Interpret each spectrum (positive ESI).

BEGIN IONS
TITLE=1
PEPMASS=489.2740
133.0834 999
177.1120 421
89.0571 358
445.2662 233
195.1236 208
145.0809 173
239.1516 166
180.0403 157 C7H6N3O3+
233.1338 153 C18H17+
444.0493 133
401.2334 127
295.1670 114
443.0963 112
221.1407 109
189.1120 100
141.0604 98
424.1673 97
127.0780 96
293.1275 96 C13H17N4O4+
334.1100 95
207.1273 94
178.1152 90
391.1863 90 C20H27N2O6+ (loss of C5H10N2)
278.1735 89
197.1218 88
438.8490 88
432.1517 82
93.0407 76
335.1670 74 C22H23O3+
131.0793 71
229.1140 70 C5H17N4O6+
303.0692 68 C13H11N4O5+
435.2570 68 C22H35N4O5+ (loss of C3H2O)
190.1110 65
273.1305 65 C13H21O6+
133.0482 64
END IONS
Tentative composition C25H37N4O6+. The call may need more than this one scan. RT = 2.6 min

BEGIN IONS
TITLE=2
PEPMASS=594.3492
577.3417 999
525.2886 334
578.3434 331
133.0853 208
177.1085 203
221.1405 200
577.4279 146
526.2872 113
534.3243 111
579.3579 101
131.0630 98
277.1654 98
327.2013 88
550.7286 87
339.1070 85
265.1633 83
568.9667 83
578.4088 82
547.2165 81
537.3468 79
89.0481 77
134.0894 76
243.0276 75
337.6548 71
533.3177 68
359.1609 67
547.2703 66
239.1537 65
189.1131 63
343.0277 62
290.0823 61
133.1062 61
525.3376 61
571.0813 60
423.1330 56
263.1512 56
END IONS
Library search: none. No confident formula. Losses from the precursor: C2H4O2 to 534.3243, C5H8 to 526.2872. RT = 2.8 min

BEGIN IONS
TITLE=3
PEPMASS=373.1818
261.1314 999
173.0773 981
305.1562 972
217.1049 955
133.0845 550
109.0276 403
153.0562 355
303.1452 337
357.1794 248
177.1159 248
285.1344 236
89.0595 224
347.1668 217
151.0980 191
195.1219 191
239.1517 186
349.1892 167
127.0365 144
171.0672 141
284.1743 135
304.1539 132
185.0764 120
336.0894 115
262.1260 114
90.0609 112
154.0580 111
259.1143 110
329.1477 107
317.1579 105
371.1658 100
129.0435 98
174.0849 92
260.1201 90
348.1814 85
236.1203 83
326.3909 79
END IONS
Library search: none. Candidate ion formulas, none certain: C16H30NaO8+, score 0.08. By mass alone: 89.0595 C4H9O2+. Possible markers: 89.0595 (polyethylene glycol unit). RT = 2.9 min

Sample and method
Organism or sample type: Homo sapiens
Instrument: maXis
Study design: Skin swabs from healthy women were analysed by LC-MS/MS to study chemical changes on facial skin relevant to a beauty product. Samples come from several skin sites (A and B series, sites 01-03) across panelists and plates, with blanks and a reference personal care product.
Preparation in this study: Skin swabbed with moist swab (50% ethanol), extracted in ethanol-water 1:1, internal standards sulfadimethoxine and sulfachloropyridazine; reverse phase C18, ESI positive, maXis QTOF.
Method: C18 reverse phase, ESI positive, maXis
Clinical group: healthy
Material: facial skin swab
Extract: ethanol-water 1:1
Dataset: Shiseido skin samples
